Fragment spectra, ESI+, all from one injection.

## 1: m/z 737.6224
pk 59.0621 6;
pk 263.2372 5 C18H31O+;
pk 264.2390 3;
pk 437.3623 31 C27H49O4+;
pk 438.3647 45;
pk 439.3786 69 C27H51O4+;
pk 440.3815 100;
pk 463.3775 50 C29H51O4+;
pk 464.3819 82;
pk 465.3913 8 C29H53O4+;
pk 466.3956 14;
pk 468.4120 3;
pk 491.4075 10 C31H55O4+;
pk 492.4147 29 C31H56O4+•;
pk 493.4217 4;
pk 494.4259 8;
pk 519.4408 21 C33H59O4+;
pk 520.4419 56;
pk 521.4560 3;
pk 522.4612 7;
pk 547.4703 7 C35H63O4+;
pk 548.4762 21 C35H64O4+•;
pk 549.4885 4 C35H65O4+;
pk 550.4913 14;
pk 575.5049 22 C37H67O4+;
pk 576.5069 98 C37H68O4+•;
pk 579.5253 3;
pk 603.5334 4;
pk 604.5393 20 C39H72O4+•;
pk 702.6021 4;
pk 720.6268 7;
pk 735.2857 3
Call: Tentative composition C47H81N2O4+. Another ion of the same compound would help confirm this. RT = 554 s

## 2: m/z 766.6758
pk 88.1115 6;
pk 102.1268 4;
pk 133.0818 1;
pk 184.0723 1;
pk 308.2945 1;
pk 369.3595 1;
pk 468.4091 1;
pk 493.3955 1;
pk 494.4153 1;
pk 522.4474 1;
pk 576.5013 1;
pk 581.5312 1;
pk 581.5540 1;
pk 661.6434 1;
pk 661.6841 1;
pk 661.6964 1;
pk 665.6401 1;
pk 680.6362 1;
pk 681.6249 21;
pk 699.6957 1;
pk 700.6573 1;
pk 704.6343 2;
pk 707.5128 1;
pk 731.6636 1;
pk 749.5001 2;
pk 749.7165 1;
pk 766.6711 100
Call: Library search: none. No confident formula. Low-mass fragments fit 102.1268 C6H16N+, 88.1115 C5H14N+. RT = 555 s

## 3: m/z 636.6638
pk 268.2995 19 C18H38N+;
pk 286.3096 3 C18H40NO+;
pk 296.3318 1;
pk 368.3891 8 C24H50NO+;
pk 618.6548 29 C42H84NO+ loss of H2O;
pk 619.6354 1;
pk 634.6408 1;
pk 636.6688 100 precursor
Call: Tentatively N-[(2S,3R)-3-hydroxyoctadecan-2-yl]tetracosanamide, CCCCCCCCCCCCCCCCCCCCCCCC(=O)NC(C)C(O)CCCCCCCCCCCCCCC or a related isomer (C42H85NO2, [M+H]+). RT = 556 s.
Ranked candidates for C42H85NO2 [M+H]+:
  0.53 N-[(2S,3R)-3-hydroxyoctadecan-2-yl]tetracosanamide, CCCCCCCCCCCCCCCCCCCCCCCC(=O)NC(C)C(O)CCCCCCCCCCCCCCC
  0.05 N-(1-hydroxyoctadecan-2-yl)tetracosanamide, CCCCCCCCCCCCCCCCCCCCCCCC(=O)NC(CO)CCCCCCCCCCCCCCCC
  0.42 something else

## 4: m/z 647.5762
pk 161.1322 1 C12H17+;
pk 279.2307 6 C18H31O2+;
pk 345.2809 1 C23H37O2+;
pk 359.2948 3 C24H39O2+;
pk 367.3424 1;
pk 369.3520 11 C27H45+;
pk 371.2927 2 C25H39O2+;
pk 385.3109 1 C26H41O2+;
pk 395.3687 1 C29H47+;
pk 439.3605 1;
pk 463.4248 1;
pk 645.5305 1;
pk 647.5792 100 precursor
Call: Tentatively the lipid CE 18:3 (C45H74O2, [M+H]+). RT = 556 s

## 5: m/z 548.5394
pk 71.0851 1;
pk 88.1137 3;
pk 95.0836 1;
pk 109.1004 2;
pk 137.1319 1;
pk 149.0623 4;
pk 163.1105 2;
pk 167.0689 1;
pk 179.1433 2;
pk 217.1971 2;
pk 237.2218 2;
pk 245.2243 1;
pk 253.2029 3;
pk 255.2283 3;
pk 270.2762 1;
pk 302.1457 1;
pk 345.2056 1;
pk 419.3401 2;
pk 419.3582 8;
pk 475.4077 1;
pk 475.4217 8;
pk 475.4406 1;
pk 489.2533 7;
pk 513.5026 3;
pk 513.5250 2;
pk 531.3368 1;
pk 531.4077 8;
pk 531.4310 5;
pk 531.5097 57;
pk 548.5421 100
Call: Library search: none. Ranked ion formulas (unconfirmed): C36H70NO2+ 0.78. Assuming C36H70NO2+: peaks explained: 531.5097 C36H67O2+, 513.5026 C36H65O+, 179.1433 C12H19O+. Precursor loses NH3 to 531.5097. RT = 561 s

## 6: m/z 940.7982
pk 267.2113 2;
pk 285.2221 6 C20H29O+;
pk 577.5215 8;
pk 601.5217 2;
pk 603.5372 45;
pk 605.5494 3;
pk 621.4855 4;
pk 623.5029 17 C41H67O4+;
pk 625.5220 3;
pk 662.5588 2;
pk 905.7633 95 C59H101O6+ loss of H2O + NH3;
pk 922.7863 3;
pk 923.7753 4 C59H103O7+ loss of NH3;
pk 940.7980 100 precursor
Call: Tentative composition C59H106NO7+. RT = 565 s

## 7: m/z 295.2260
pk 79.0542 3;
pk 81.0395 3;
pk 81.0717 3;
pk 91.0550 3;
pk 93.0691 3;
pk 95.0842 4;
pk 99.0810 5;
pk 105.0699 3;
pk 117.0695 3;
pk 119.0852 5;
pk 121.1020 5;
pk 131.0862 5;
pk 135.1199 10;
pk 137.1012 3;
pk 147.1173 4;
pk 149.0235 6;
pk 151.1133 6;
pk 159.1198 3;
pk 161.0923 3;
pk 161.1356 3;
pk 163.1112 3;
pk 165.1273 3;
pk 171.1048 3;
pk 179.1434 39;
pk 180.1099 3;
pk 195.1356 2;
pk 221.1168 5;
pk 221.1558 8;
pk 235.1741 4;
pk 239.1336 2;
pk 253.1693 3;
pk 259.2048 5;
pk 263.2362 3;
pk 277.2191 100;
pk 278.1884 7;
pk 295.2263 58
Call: The ion is C18H31O3+. A better scan would help confirm this. RT = 566 s

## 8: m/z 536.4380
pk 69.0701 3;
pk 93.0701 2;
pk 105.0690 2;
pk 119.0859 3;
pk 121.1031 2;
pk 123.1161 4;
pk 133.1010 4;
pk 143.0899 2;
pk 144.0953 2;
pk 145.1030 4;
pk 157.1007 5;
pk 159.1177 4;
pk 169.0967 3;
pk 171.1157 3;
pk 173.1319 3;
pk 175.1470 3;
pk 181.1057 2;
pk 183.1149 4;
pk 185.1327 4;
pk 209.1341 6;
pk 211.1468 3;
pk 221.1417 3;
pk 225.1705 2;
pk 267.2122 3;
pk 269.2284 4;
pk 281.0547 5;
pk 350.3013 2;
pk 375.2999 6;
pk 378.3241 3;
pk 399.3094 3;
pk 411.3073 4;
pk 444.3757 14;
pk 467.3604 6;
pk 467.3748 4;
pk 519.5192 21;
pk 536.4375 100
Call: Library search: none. No confident formula. Low-mass fragments fit 173.1319 C13H17+, 159.1177 C12H15+, 157.1007 C12H13+, 133.1010 C10H13+, 123.1161 C9H15+, 119.0859 C9H11+, 93.0701 C7H9+, 69.0701 C5H9+. RT = 569 s

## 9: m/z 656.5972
pk 135.1158 2;
pk 161.1327 2;
pk 257.2263 2;
pk 271.2274 5 C16H31O3+;
pk 309.0468 3;
pk 369.3510 100 C27H45+;
pk 439.3807 8;
pk 579.3152 5;
pk 591.3622 3;
pk 639.5749 11 C43H75O3+ loss of NH3;
pk 656.5999 36 precursor
Call: Ion C43H78NO3+, likely [M+NH4]+ of C43H74O3; structure open. Likely class: Steroids and steroid derivatives. RT = 569 s

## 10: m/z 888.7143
pk 261.2191 3;
pk 277.2177 4;
pk 313.2787 6;
pk 339.2888 4;
pk 429.2152 3;
pk 543.4437 6;
pk 551.5055 7;
pk 571.4712 3;
pk 573.4917 10 C40H63NO+•;
pk 575.5048 62 C37H67O4+;
pk 576.4957 3;
pk 577.5203 61 C37H69O4+;
pk 587.4814 7 C41H63O2+;
pk 589.4815 40 C37H65O5+;
pk 591.5015 21;
pk 597.4835 2;
pk 597.5087 4 C36H69O6+;
pk 599.5098 9;
pk 601.5107 12;
pk 601.5354 7 C43H69O+;
pk 603.5411 11;
pk 615.5030 78 C42H65NO2+•;
pk 617.4965 2;
pk 617.5234 6;
pk 621.4775 3;
pk 623.4987 3;
pk 747.6069 2;
pk 770.6239 2;
pk 787.6135 3;
pk 813.7053 3;
pk 820.6631 2;
pk 853.7244 22;
pk 871.7385 100
Call: The ion is C57H94NO6+. Likely class: Glycerolipids. RT = 570 s

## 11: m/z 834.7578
pk 88.1122 14;
pk 184.0718 6;
pk 313.2750 2;
pk 521.4549 5 C33H61O4+;
pk 523.4716 100 C33H63O4+;
pk 543.4515 2;
pk 547.4716 6 C35H63O4+;
pk 549.4863 27 C35H65O4+;
pk 551.4990 2;
pk 561.3499 3;
pk 561.4438 6;
pk 575.5014 48 C37H67O4+;
pk 577.5181 38 C37H69O4+;
pk 603.5382 33 C39H71O4+;
pk 775.5220 5;
pk 795.6552 6;
pk 817.6901 27;
pk 832.0262 3
Call: Tentative composition C52H100NO6+. RT = 574 s

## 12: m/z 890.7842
pk 545.4535 20 C35H61O4+;
pk 569.4534 14;
pk 571.4683 14;
pk 575.5052 16 C37H67O4+;
pk 577.5186 35 C37H69O4+;
pk 579.5294 2;
pk 589.4827 5 C37H65O5+;
pk 591.4986 100 C37H67O5+;
pk 593.5118 11 C37H69O5+;
pk 595.4679 6;
pk 597.4890 3;
pk 599.5107 5;
pk 603.5345 41 C39H71O4+;
pk 617.5140 57 C39H69O5+;
pk 619.5300 2;
pk 623.5058 5;
pk 645.4938 4;
pk 647.5032 2;
pk 855.7490 8;
pk 873.7498 44 C55H101O7+ loss of NH3
Call: Tentative composition C55H104NO7+. RT = 575 s

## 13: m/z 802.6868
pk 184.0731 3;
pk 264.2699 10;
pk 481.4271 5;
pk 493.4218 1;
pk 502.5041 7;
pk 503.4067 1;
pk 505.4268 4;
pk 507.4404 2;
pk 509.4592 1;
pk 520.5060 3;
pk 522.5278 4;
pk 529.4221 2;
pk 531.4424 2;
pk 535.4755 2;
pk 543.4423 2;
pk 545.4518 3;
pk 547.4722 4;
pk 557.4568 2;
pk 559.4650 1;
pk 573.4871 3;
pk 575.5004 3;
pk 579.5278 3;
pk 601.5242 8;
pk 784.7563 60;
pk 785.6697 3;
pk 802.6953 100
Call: Tentative composition C50H92NO6+. RT = 576 s

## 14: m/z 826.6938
pk 161.1301 2;
pk 184.0738 1;
pk 522.5297 1;
pk 525.4025 2;
pk 527.4102 17 C34H55O4+;
pk 529.4248 1;
pk 603.5359 37 C39H71O4+;
pk 808.5854 1;
pk 824.0479 1;
pk 826.6966 100 precursor
Call: Tentative composition C52H92NO6+. RT = 577 s

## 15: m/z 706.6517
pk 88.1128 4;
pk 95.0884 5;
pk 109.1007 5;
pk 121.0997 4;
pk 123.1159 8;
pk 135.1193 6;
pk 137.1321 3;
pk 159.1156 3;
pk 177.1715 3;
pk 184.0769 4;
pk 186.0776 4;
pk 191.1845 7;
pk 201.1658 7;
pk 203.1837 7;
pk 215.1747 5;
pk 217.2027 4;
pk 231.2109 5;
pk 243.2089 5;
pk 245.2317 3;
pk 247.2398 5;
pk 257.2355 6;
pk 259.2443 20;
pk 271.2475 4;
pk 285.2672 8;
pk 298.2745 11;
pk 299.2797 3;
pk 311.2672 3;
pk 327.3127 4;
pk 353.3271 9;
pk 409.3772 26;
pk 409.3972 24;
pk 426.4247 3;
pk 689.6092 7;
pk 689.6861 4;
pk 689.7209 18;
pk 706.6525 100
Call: Tentative composition C48H84NO2+. RT = 592 s

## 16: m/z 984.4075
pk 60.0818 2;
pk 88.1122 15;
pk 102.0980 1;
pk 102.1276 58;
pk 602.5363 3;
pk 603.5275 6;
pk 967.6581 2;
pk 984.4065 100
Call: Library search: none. No confident formula. Low-mass fragments fit 102.1276 C6H16N+, 88.1122 C5H14N+. RT = 626 s

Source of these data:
Method: reversed-phase LC-MS positive mode QTOF
Run type: pooled QC
Dataset: Metabolomics Workbench ST000743 - GNPS - Metabolomics of bariatric weight loss
Tags: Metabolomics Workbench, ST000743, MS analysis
